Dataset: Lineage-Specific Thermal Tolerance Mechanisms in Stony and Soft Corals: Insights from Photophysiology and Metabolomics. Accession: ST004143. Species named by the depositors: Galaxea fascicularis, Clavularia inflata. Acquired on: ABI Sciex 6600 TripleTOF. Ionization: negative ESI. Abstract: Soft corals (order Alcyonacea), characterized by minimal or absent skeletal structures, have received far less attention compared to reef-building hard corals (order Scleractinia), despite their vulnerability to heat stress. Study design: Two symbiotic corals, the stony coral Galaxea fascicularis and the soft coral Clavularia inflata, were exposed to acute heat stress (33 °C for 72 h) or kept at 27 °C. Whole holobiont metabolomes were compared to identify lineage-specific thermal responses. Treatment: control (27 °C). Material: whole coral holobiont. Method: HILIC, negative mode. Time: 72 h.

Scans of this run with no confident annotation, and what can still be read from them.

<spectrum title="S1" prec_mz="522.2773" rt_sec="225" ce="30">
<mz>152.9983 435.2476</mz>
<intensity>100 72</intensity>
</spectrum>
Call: Probably LPS 18:1, C24H46NO9P, as [M-H]-. Confidence 0.82.

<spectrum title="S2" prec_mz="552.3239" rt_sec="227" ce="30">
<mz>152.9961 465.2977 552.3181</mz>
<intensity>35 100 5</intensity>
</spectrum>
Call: Tentatively the lipid LPS 20:1 (C26H50NO9P, [M-H]-). What was isolated is the M+2 isotope of that ion. Confidence 0.62.

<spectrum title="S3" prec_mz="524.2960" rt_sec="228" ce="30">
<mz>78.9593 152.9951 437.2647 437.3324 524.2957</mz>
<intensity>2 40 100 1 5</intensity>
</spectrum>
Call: Probably LPS 18:0, C24H48NO9P, as [M-H]-. Confidence 0.82.
Assigned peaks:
  m/z 524.2957 C24H47NO9P- (precursor)
  m/z 437.2647 C21H42O7P- loss of C3H5NO2
  m/z 152.9951 C3H6O5P-

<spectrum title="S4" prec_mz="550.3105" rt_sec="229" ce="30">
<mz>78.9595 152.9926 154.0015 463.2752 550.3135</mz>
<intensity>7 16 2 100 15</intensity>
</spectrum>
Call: Ion formula C26H49NO9P-; adduct and structure open.

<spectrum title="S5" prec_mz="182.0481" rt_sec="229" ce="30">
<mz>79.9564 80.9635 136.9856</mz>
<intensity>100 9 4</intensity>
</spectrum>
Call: C5H12NO4S-; most likely C5H13NO4S as [M-H]-. No structure assigned. A better scan would help confirm this. Confidence 0.91.
Chance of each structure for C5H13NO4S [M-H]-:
  CN(C)C(O)CCS(=O)(=O)O (in silico), p=0.13
  none of these, p=0.87
Assigned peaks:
  m/z 80.9635 HO3S-

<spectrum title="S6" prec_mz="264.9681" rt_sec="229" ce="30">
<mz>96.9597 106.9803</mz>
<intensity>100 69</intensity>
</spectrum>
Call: Likely inorganic or metal-containing ion. Confidence 0.80. The spectrum may be mixed.

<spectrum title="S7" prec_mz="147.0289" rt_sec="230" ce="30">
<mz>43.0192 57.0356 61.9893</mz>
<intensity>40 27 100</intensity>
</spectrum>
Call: Best ion formula, uncertain: C5H7O5-. Some main peaks are unassigned, so the spectrum may be mixed.

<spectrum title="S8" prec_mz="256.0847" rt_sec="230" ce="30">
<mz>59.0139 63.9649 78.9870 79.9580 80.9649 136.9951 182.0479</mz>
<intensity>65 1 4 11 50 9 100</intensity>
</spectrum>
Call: Ranked ion formulas (unconfirmed): C8H18NO6S- 0.71. The first would be C8H19NO6S as [M-H]-. Under C8H18NO6S-: main product ions: 182.0479 C5H12NO4S-, 80.9649 HO3S-, 78.9870 CH3O2S-, 59.0139 C2H3O2-. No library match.

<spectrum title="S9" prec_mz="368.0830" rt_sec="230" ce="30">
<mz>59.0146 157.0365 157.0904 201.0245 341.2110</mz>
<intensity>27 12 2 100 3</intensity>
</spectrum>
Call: Small ions: 59.0146 C2H3O2-. Ranked ion formulas (unconfirmed): C12H18NO12- 0.23. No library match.

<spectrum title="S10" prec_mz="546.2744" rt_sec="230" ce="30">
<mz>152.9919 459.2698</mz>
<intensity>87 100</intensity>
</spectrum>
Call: Tentatively the lipid LPS 18:0 (C24H48NO9P, [M+Na-2H]-). Another ion of the same compound would help confirm this. Confidence 0.70.
Assigned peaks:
  m/z 459.2698 C20H44O9P- loss of C4H2NNa
  m/z 152.9919 CH7NaO5P-

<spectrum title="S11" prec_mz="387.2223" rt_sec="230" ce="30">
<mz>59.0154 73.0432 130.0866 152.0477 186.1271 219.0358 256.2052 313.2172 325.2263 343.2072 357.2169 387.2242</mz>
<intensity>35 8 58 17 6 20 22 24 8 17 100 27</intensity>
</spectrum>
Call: Best ion formula, uncertain: C17H31N4O6-. A better scan would help confirm this. Confidence 0.83.
Assigned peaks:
  m/z 387.2242 C17H31N4O6- (precursor)
  m/z 357.2169 C16H29N4O5- loss of CH2O
  m/z 325.2263 C16H29N4O3- loss of CH2O3
  m/z 256.2052 C13H26N3O2-
  m/z 219.0358 C5H7N4O6-
  m/z 186.1271 C13H16N-
  m/z 130.0866 C6H12NO2-
  m/z 59.0154 C2H3O2-

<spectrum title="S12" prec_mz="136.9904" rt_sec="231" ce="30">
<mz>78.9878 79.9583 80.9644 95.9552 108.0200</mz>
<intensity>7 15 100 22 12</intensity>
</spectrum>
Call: C3H5O4S-; most likely C3H6O4S as [M-H]-. No structure assigned. Confidence 0.88.
Chance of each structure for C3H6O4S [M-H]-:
  prop-2-enyl hydrogen sulfate, C=CCOS(=O)(=O)O, p=0.15
  3-oxopropane-1-sulfonic acid, O=CCCS(=O)(=O)O, p=0.05
  none of these, p=0.80
Assigned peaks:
  m/z 80.9644 HO3S- loss of C3H4O

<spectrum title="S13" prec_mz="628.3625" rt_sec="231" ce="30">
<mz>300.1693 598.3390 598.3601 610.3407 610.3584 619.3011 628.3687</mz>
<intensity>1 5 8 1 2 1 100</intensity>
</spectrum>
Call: Ranked ion formulas (unconfirmed): C32H54NO11- 0.14. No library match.

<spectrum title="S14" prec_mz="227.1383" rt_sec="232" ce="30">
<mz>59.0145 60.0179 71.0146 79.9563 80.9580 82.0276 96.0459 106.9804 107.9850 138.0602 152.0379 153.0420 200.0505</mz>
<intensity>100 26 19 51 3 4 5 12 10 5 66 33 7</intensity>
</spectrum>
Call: Small ions: 71.0146 C3H3O2-, 59.0145 C2H3O2-. No formula scored well. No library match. The spectrum may be mixed.

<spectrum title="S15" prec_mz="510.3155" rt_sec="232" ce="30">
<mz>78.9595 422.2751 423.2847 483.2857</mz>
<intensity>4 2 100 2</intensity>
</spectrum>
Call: Tentatively the lipid LPS O-18:0 (C24H50NO8P, [M-H]-). A better scan would help confirm this. Confidence 0.63.
Assigned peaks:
  m/z 423.2847 C21H44O6P- loss of C3H5NO2
  m/z 78.9595 O3P-

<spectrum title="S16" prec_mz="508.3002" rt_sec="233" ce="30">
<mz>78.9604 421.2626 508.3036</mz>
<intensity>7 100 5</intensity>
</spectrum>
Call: Ion formula C24H47NO8P-; adduct and structure open.

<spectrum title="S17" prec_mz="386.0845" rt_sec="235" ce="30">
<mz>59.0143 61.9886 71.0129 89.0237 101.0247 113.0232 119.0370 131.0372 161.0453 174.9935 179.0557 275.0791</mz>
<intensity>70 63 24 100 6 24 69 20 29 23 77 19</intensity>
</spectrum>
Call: Small ions: 89.0237 C3H5O3-, 71.0129 C3H3O2-, 59.0143 C2H3O2-. Often a marker: 89.0237 (lactate); isomers are possible. Ranked ion formulas (unconfirmed): C12H21NO11P- 0.43; C15H20N3O5S2- 0.35; C13H21ClNO10- 0.14. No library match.

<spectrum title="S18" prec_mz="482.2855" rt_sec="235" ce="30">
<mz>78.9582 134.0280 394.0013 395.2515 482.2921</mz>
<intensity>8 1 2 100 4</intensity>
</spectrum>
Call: Best ion formula, uncertain: C22H45NO8P-.

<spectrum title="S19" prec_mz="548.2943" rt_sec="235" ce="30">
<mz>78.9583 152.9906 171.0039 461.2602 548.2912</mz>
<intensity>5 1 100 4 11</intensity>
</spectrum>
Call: Best ion formula, uncertain: C26H47NO9P-. A better scan would help confirm this. Some main peaks are unassigned, so the spectrum may be mixed.

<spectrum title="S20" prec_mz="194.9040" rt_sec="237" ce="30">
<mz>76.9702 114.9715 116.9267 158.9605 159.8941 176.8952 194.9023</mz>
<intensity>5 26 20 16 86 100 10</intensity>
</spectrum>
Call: Likely inorganic or metal-containing ion. Confidence 0.80.

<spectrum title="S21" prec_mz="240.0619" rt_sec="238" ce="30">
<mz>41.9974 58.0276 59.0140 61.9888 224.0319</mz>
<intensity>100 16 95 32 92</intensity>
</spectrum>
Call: Ranked ion formulas (unconfirmed): C9H10N3O5- 0.87. Under C9H10N3O5-: main product ions: 224.0319 C8H6N3O5-, 59.0140 C2H3O2-, 41.9974 CNO-. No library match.

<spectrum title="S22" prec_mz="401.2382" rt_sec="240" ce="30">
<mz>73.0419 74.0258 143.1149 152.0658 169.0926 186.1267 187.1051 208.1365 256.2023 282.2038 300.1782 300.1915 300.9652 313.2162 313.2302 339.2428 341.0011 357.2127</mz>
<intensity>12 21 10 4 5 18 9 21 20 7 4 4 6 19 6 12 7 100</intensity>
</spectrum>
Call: C18H33N4O6-; most likely C18H34N4O6 as [M-H]-. No structure assigned. A better scan would help confirm this. Confidence 0.93.
Assigned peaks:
  m/z 357.2127 C16H29N4O5- loss of C2H4O
  m/z 339.2428 C17H31N4O3- loss of CH2O3
  m/z 313.2162 C16H29N2O4- loss of C2H4N2O2
  m/z 300.1915 C14H26N3O4-
  m/z 300.1782 C15H26NO5-
  m/z 256.2023 C13H26N3O2-
  m/z 208.1365 C12H18NO2-
  m/z 74.0258 C2H4NO2-
  m/z 73.0419 C2H5N2O-

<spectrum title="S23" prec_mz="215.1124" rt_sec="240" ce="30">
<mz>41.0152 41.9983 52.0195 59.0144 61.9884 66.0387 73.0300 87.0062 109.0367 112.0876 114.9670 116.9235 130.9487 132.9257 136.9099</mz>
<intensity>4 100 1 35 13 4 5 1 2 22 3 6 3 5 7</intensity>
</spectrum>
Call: Small ions: 59.0144 C2H3O2-. Ranked ion formulas (unconfirmed): C8H15N4O3- 0.22. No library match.

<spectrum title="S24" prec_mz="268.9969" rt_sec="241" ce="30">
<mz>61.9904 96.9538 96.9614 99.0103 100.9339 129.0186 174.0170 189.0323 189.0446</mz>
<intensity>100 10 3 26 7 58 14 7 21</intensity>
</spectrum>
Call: Best ion formula, uncertain: C7H9O9S-. A better scan would help confirm this. Some main peaks are unassigned, so the spectrum may be mixed.

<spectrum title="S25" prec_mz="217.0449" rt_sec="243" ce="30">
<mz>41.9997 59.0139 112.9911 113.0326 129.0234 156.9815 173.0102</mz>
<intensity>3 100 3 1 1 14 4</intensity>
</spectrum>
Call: Small ions: 59.0139 C2H3O2-. Ranked ion formulas (unconfirmed): C7H9N2O6- 0.46. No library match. The spectrum may be mixed.
